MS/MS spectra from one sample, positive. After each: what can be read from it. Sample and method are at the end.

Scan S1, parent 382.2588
71.0632   95;
85.0284   55 C4H5O2+;
88.0760   1000 C4H10NO+;
89.0763   70;
90.9771   74;
99.0442   49 C5H7O2+;
137.0588   114 C8H9O2+;
177.0889   73;
285.1334   59;
286.2728   40;
300.9059   59;
319.1581   55;
322.2074   57;
350.1578   99;
382.2583   269 C21H36NO5+ (precursor)
Call: Best ion formula, uncertain: C21H36NO5+. Confidence 0.84. RT 15.3 min.

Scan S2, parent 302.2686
62.0590   905;
71.0846   1000 C5H11+;
81.0697   957 C6H9+;
81.0935   53;
81.1056   70;
85.0646   657 C5H9O+;
85.0887   80;
93.0690   308 C7H9+;
112.1125   511 C7H14N+;
120.1190   74;
121.0835   673;
145.0913   378;
173.0958   341;
197.1908   671 C13H25O+;
229.1925   283;
230.8886   271;
240.9803   48;
257.8824   315;
268.2594   549;
302.2663   315 C17H36NO3+ (precursor)
Call: Ion C17H36NO3+, likely [M+H]+ of C17H35NO3; structure open. Confidence 0.71. RT 15.2 min.
Structure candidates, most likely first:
CCCCCCCCCCCCC(O)CC(=O)NCCO as [M+H]+ (in silico) 0.05
2-tetradecyloxirane-2-carboxylic acid, CCCCCCCCCCCCCCC1(C(=O)O)CO1 as [M+NH4]+ 0.05
none of these 0.90

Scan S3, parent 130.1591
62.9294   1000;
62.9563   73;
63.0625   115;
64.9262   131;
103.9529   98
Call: Best ion formula, uncertain: C8H20N+. Much of the strong signal is not assigned to this ion. RT 15.3 min.

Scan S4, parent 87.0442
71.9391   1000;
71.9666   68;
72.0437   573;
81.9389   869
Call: Ion C4H7O2+, likely [M+H]+ of C4H6O2; structure open. Much of the strong signal is not assigned to this ion. RT 15.2 min.

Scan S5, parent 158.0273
63.0007   74;
72.9371   90;
72.9865   301;
77.0389   1000 C6H5+ (H3NO2S lost);
78.0426   86;
82.0144   59;
85.9449   83;
96.9602   81;
96.9962   72;
116.0343   66;
117.0192   48
Call: The ion is C6H8NO2S+. A better scan would help confirm this. Confidence 0.92. RT 15.5 min.

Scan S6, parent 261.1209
81.0470   138;
84.9592   918;
84.9927   74 C3HO3+;
121.0625   158 C6H10NaO+;
122.0763   525;
123.0418   640 C5H8NaO2+;
134.0579   733 C6H9NNaO+;
134.1041   50;
183.1129   1000 C9H15N2O2+ (C3H3NaO lost);
183.1732   82;
214.2143   540
Call: Ion C12H18N2NaO3+, likely [M+Na]+ of C12H18N2O3; structure open. Confidence 0.72. RT 15.2 min.

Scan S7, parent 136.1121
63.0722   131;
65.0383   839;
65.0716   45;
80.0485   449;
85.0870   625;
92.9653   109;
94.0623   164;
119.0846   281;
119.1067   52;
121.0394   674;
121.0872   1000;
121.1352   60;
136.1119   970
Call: The ion is C9H14N+. RT 15.4 min.

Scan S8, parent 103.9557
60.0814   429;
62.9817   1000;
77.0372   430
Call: Likely inorganic or metal-containing ion. Confidence 0.80. RT 15.3 min.

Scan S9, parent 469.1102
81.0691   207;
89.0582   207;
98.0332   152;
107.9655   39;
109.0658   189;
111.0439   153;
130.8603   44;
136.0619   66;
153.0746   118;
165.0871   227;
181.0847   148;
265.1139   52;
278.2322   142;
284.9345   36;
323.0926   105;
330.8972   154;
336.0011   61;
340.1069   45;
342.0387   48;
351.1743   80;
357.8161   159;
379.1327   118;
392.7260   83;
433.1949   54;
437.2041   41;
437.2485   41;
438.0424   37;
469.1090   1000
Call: Best ion formula, uncertain: C22H22NaO10+. A better scan would help confirm this. RT 15.4 min.

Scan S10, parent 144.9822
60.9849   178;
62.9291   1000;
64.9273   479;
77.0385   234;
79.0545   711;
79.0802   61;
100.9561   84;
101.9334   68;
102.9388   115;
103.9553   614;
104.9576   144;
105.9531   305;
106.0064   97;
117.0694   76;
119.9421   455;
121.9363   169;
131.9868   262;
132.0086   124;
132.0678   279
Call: Likely inorganic or metal-containing ion. Confidence 0.80. RT 15.4 min.

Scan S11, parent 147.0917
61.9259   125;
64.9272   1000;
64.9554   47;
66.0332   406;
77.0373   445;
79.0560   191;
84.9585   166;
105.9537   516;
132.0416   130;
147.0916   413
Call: Best ion formula, uncertain: C9H11N2+. A better scan would help confirm this. Much of the strong signal is not assigned to this ion. RT 15.3 min.

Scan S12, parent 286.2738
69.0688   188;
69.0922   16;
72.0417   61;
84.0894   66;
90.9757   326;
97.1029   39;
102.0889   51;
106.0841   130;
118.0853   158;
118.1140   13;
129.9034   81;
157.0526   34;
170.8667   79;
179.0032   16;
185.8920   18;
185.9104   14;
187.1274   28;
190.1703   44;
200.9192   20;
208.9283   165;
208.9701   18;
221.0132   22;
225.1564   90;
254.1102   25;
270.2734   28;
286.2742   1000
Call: Best ion formula, uncertain: C17H36NO2+. RT 15.3 min.

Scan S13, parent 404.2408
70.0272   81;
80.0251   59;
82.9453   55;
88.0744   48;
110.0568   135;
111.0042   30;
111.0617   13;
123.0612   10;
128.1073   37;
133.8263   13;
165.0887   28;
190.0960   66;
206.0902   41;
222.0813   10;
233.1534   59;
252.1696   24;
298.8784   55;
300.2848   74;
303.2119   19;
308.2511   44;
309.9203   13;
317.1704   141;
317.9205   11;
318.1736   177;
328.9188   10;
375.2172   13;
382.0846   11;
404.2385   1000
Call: Best ion formula, uncertain: C21H35NNaO5+. Another ion of the same compound would help confirm this. RT 15.2 min.

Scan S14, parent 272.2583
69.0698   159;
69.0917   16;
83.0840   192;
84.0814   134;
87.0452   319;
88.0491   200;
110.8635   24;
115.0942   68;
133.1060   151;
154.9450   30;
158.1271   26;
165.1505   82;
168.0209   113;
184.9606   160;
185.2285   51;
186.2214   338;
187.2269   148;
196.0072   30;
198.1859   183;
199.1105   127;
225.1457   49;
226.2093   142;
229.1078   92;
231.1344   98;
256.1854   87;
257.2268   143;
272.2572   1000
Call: The ion is C16H34NO2+. RT 15.2 min.

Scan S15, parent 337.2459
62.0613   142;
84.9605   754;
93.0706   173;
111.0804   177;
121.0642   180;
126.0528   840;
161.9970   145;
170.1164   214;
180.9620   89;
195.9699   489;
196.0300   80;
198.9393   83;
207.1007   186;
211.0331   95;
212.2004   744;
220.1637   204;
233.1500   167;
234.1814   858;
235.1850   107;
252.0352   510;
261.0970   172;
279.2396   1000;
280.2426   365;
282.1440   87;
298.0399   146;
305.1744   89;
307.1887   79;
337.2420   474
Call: Small ions: 111.0804 C7H11O+, 93.0706 C7H9+. RT 15.5 min.

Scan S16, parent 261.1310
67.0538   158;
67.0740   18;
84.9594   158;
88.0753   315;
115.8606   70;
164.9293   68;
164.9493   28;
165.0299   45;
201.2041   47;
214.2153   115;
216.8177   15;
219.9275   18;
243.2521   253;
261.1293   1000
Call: Small ions: 88.0753 C4H10NO+, 67.0538 C5H7+. RT 15.1 min.

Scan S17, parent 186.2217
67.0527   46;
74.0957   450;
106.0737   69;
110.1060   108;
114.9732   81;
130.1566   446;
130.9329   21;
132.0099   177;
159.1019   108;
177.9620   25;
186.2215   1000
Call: The ion is C12H28N+. RT 15.5 min.

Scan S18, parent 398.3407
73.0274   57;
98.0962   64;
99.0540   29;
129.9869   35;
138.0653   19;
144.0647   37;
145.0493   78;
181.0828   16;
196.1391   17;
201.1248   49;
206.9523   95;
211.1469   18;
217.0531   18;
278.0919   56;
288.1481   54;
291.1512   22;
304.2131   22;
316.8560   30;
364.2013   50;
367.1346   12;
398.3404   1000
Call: Small ions: 144.0647 C6H10NO3+, 98.0962 C6H12N+. RT 15.1 min.

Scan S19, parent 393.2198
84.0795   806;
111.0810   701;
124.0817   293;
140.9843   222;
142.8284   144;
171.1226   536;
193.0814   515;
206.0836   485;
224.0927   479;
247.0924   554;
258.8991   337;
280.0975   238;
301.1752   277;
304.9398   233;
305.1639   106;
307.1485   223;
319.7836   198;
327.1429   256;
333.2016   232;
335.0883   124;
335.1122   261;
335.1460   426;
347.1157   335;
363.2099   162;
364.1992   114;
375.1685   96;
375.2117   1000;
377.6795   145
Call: Mass differences fit CH2O to 363.2099. Small ions: 111.0810 C7H11O+. RT 15.1 min.

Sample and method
Sample origin: Homo sapiens
Mass spectrometer: 6540 Q-TOF LC/MS
Time: 16 h
Treatment: IL-12/IL-18 plus anti-CD3/CD28
Material: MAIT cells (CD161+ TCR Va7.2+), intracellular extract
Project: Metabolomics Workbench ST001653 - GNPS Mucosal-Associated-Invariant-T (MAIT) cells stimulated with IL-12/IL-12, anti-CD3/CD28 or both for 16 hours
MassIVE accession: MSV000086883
